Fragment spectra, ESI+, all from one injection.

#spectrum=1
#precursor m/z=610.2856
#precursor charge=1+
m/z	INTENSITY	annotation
281.1536	100.0	C19H21O2+
211.0756	30.7	C14H11O2+
115.0392	25.4	C5H7O3+
97.0285	21.7	C5H5O2+
282.1570	20.0
305.1538	19.6	C21H21O2+
87.0441	12.5	C4H7O2+
133.0499	11.6	C5H9O4+
347.1640	11.4
225.0910	11.2	C15H13O2+
85.0286	10.8	C4H5O2+
69.0338	9.5	C4H5O+
107.0494	9.3	C7H7O+
197.0604	7.2	C13H9O2+
//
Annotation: [M+NH4]+ of C30H40O12; a weak lead is Aceroside III, OCC1(O)COC(OCC2OC(OC3CCCCc4ccc(O)c(c4)Oc4ccc(cc4)CC3)C(O)C(O)C2O)C1O or something close to it. RT = 206 s.
Chance of each structure for C30H40O12 [M+NH4]+: Aceroside III, OCC1(O)COC(OCC2OC(OC3CCCCc4ccc(O)c(c4)Oc4ccc(cc4)CC3)C(O)C(O)C2O)C1O: 0.34; OCC1(O)COC(OCC2OC(OC3CCCCc4ccc(O)c(c4)Oc4cccc(c4)CC3)C(O)C(O)C2O)C1O: 0.13; other: 0.53

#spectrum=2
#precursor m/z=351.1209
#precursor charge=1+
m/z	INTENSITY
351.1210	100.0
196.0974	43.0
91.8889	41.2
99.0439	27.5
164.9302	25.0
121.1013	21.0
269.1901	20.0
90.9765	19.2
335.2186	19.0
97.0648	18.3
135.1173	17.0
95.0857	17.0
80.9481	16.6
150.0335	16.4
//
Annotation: Ion formula probably C19H20NaO5+. Another ion of the same compound would help confirm this. RT = 186 s

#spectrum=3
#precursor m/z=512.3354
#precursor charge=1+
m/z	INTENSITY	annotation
430.3320	100.0	C27H44NO3+
452.3140	65.5	C27H43NNaO3+
512.3366	42.8	precursor
431.3340	36.8
453.3176	22.5
100.0757	16.3	C5H10NO+
161.1323	9.6	C12H17+
273.2214	9.5	C19H29O+
128.0709	8.9	C6H10NO2+
509.8603	8.6
126.1512	8.3
171.1495	8.0
259.1565	7.8
401.4620	7.6
//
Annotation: C29H47NNaO5+; most likely C29H47NO5 as [M+Na]+. No structure assigned. RT = 224 s.
Chance of each structure for C29H47NO5 [M+Na]+: CC(=O)OC1CC(CO)CNC12OC1CC3C4CCC5CC(O)CCC5(C)C4CCC3(C)C1C2C (in silico): 0.09; CC(=O)OC1CCC2(C)C(CCC3C2CCC2(C)C3CC3OC4(NCC(CO)CC4O)C(C)C32)C1 (in silico): 0.06; other: 0.85

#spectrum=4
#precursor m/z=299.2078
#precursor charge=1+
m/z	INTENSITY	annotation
254.1497	100.0	C12H20N3O3+
195.1132	68.5	C10H15N2O2+
89.0598	13.5
212.1397	11.1	C10H18N3O2+
194.1292	10.0	C10H16N3O+
255.1529	8.0
196.1167	7.0
283.1752	6.0
280.1651	5.9
87.0440	5.6	C4H7O2+
84.0809	5.6	C5H10N+
70.0655	4.5	C4H8N+
186.9123	4.4
126.0916	4.2	C7H12NO+
//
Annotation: Ion formula probably C14H27N4O3+. RT = 45 s

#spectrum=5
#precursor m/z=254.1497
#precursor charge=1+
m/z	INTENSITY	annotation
195.1133	100.0	C10H15N2O2+
238.1188	37.6	C11H16N3O3+
87.0441	34.0	C4H7O2+
254.1499	25.5	precursor
70.0654	15.3	C4H8N+
210.1127	14.2	C11H16NO3+
212.1397	13.1	C10H18N3O2+
237.1599	10.8
137.0598	10.3	C8H9O2+
89.0598	10.2
167.0862	9.9
167.1186	9.5	C9H15N2O+
181.0859	8.9	C10H13O3+
85.0648	8.1	C5H9O+
//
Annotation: Ion formula probably C12H20N3O3+. RT = 37 s

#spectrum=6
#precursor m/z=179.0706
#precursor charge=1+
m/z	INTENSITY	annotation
147.0442	100.0	C9H7O2+
111.9685	76.4
161.0596	52.8	C10H9O2+
179.0705	44.9	precursor
99.0441	39.4	C5H7O2+
119.0495	36.1	C8H7O+
123.0806	33.0	C8H11O+
105.0336	27.1	C7H5O+
139.9635	25.8
133.0652	24.5	C9H9O+
163.1482	23.3
73.0287	20.9	C3H5O2+
137.0964	20.6
129.9792	20.2
//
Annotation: C10H11O3+; most likely C10H10O3 as [M+H]+. No structure assigned. RT = 180 s.
Chance of each structure for C10H10O3 [M+H]+: Coniferyl aldehyde, COc1cc(C=CC=O)ccc1O: 0.12; Methyl 4-hydroxycinnamate, COC(=O)C=Cc1ccc(O)cc1: 0.08; 3-(3-hydroxy-4-methoxyphenyl)prop-2-enal, COc1ccc(C=CC=O)cc1O: 0.04; other: 0.76

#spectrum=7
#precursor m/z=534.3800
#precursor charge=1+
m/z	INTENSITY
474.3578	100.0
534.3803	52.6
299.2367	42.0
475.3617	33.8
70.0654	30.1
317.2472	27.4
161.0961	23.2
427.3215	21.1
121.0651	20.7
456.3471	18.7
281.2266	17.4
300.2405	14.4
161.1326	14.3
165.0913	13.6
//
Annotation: Low-mass fragments fit 165.0913 C10H13O2+, 161.1326 C12H17+, 121.0651 C8H9O+, 70.0654 C4H8N+. RT = 225 s

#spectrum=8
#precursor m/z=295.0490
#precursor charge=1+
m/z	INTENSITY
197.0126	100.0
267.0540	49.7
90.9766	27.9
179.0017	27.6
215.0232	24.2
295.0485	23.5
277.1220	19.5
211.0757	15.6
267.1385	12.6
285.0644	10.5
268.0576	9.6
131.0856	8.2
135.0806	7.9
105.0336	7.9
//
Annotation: Mass differences fit CO to 267.0540. Low-mass fragments fit 135.0806 C9H11O+, 131.0856 C10H11+. RT = 192 s

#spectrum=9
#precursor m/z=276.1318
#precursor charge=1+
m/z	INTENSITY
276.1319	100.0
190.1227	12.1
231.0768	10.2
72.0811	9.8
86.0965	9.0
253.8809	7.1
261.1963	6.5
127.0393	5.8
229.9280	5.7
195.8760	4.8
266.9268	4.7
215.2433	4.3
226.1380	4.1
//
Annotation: Composition C12H19N3NaO3+; not identified further. Another ion of the same compound would help confirm this. RT = 45 s

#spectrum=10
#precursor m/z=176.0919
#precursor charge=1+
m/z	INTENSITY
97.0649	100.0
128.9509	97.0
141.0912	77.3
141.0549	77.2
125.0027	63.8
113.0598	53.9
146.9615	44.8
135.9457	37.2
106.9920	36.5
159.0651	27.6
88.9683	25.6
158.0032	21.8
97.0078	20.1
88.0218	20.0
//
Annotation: Composition C7H14NO4+; not identified further. Some main peaks are unassigned, so the spectrum may be mixed. RT = 44 s

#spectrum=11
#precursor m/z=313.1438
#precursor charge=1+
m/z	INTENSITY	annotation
295.1329	100.0	C19H19O3+
296.1361	21.7
149.0599	14.0	C9H9O2+
90.9767	10.2
172.1332	8.2
241.0862	8.2	C15H13O3+
313.1432	6.7	precursor
248.9010	5.8
147.1167	5.0	C11H15+
277.2165	5.0
123.0805	4.9	C8H11O+
64.9776	4.9
93.0701	4.8	C7H9+
135.1171	4.7	C10H15+
//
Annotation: C19H21O4+; most likely C19H20O4 as [M+H]+. No structure assigned. RT = 237 s

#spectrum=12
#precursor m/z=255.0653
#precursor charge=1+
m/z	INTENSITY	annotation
255.0652	100.0	precursor
167.0857	24.2	C13H11+
149.0599	7.4
199.0761	2.9	C13H11O2+
123.0443	2.3	C7H7O2+
137.0235	2.2	C7H5O3+
169.0861	1.9
227.0704	1.6	C14H11O3+
105.0337	1.4	C7H5O+
163.0391	1.3	C9H7O3+
168.0891	1.1
123.0805	1.1
//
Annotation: [M+H]+ of C15H10O4; a weak lead is Daidzein, O=c1c(-c2ccc(O)cc2)coc2cc(O)ccc12 or something close to it. RT = 200 s.
Chance of each structure for C15H10O4 [M+H]+: Daidzein, O=c1c(-c2ccc(O)cc2)coc2cc(O)ccc12: 0.36; Hispidol, O=C1C(=Cc2ccc(O)cc2)Oc2cc(O)ccc21: 0.11; O=C1C(=Cc2ccccc2O)Oc2cc(O)ccc21: 0.04; O=C1C(=Cc2ccccc2O)Oc2ccc(O)cc21: 0.03; other: 0.46
